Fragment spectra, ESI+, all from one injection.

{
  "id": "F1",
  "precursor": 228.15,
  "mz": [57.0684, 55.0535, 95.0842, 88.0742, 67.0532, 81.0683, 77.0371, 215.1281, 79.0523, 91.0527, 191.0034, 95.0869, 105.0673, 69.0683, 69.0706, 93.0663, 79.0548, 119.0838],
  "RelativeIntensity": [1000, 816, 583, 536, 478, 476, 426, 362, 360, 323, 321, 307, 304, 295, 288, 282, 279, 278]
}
No confident formula. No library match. It comes off at 1505 s.

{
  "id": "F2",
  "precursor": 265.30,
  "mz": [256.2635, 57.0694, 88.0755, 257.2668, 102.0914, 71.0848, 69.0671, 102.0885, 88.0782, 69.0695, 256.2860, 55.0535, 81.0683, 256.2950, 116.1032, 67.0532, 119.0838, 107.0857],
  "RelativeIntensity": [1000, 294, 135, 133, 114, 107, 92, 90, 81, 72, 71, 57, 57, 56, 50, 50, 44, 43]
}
No confident formula. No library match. It comes off at 1505 s.

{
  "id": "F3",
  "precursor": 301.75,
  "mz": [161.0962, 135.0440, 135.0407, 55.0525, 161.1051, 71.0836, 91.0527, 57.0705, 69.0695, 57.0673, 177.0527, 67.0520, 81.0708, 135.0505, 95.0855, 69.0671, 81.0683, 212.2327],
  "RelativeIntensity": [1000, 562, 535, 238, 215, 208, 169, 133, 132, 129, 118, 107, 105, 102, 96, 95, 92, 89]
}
By mass alone: 95.0855 C7H11+. No confident formula. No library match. It comes off at 1505 s.

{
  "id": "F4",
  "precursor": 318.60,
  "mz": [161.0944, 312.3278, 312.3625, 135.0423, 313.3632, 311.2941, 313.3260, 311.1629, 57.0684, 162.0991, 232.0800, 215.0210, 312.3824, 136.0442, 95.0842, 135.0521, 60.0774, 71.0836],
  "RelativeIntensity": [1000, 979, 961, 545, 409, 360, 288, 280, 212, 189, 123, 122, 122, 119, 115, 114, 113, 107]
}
No confident formula. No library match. It comes off at 1505 s.

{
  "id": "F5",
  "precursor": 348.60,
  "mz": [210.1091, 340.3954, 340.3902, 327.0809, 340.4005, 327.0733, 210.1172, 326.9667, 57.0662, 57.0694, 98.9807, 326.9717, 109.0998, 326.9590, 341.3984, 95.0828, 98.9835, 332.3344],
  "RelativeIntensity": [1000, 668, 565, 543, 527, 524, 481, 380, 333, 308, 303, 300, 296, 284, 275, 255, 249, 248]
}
No confident formula. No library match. It comes off at 1505 s.

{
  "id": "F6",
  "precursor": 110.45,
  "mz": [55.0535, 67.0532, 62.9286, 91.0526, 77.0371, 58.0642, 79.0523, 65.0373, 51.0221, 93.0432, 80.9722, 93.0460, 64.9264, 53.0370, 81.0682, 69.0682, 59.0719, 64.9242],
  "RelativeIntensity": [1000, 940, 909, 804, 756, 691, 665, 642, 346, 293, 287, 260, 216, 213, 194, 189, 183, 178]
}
No confident formula. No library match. It comes off at 1505 s.

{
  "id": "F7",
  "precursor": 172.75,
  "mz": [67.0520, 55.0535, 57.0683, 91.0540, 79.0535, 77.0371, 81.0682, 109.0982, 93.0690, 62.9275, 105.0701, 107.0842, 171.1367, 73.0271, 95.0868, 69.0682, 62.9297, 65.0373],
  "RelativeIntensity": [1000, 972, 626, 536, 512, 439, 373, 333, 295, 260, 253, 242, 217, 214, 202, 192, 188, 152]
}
No confident formula. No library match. It comes off at 1505 s.

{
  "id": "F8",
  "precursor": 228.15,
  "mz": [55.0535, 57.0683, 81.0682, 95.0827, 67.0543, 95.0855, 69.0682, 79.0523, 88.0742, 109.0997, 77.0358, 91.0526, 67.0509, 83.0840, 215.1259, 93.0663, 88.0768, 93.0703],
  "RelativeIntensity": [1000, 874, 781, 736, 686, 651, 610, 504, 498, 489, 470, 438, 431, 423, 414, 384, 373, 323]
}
By mass alone: 95.0855 C7H11+, 93.0703 C7H9+, 67.0543 C5H7+. No confident formula. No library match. It comes off at 1505 s.

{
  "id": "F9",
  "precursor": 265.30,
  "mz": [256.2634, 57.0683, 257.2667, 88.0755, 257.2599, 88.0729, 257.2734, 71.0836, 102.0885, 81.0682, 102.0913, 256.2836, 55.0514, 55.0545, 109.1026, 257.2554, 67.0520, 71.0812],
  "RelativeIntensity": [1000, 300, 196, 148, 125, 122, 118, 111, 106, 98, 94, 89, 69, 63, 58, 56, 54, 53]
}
By mass alone: 55.0545 C4H7+. No confident formula. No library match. It comes off at 1505 s.

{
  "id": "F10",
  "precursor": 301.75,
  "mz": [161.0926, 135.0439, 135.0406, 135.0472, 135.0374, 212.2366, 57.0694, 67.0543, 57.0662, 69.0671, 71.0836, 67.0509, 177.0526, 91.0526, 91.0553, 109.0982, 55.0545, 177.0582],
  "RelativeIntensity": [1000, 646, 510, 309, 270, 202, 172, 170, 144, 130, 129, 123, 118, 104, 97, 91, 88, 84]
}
By mass alone: 67.0543 C5H7+, 55.0545 C4H7+. No confident formula. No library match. It comes off at 1505 s.

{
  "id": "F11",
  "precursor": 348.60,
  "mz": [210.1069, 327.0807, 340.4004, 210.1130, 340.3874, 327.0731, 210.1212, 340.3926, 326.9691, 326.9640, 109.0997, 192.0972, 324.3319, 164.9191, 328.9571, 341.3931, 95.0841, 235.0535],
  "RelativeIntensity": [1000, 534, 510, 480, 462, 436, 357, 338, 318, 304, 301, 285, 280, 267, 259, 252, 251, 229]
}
No confident formula. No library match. It comes off at 1505 s.

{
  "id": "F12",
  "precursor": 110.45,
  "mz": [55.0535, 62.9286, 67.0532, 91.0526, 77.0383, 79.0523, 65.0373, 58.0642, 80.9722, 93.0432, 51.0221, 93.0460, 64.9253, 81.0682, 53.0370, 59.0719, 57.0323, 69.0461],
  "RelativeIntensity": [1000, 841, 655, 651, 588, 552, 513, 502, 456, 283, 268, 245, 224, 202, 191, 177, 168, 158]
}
No confident formula. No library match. It comes off at 1506 s.

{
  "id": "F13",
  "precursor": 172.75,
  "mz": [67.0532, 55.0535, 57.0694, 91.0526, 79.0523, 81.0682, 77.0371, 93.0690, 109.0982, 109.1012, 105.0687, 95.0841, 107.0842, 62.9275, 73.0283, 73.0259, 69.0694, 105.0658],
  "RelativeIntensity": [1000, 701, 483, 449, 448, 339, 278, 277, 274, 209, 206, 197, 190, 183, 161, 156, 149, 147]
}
No confident formula. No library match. It comes off at 1506 s.

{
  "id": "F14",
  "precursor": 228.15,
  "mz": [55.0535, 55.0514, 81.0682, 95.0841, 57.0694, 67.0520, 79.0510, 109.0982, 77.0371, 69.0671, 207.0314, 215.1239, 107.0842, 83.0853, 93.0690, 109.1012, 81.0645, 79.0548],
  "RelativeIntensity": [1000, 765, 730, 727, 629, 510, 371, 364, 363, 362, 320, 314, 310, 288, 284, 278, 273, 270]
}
By mass alone: 109.1012 C8H13+, 83.0853 C6H11+. No confident formula. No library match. It comes off at 1506 s.

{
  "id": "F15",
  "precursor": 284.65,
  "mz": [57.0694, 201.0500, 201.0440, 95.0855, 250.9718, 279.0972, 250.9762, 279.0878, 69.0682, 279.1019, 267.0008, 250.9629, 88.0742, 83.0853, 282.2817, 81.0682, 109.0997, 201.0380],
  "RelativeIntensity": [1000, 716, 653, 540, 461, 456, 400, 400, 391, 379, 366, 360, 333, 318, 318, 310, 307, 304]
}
By mass alone: 83.0853 C6H11+. No confident formula. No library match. It comes off at 1506 s.

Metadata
Organism listed for the study: Water
Sample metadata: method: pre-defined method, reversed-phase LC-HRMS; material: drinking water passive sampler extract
Keywords: Network
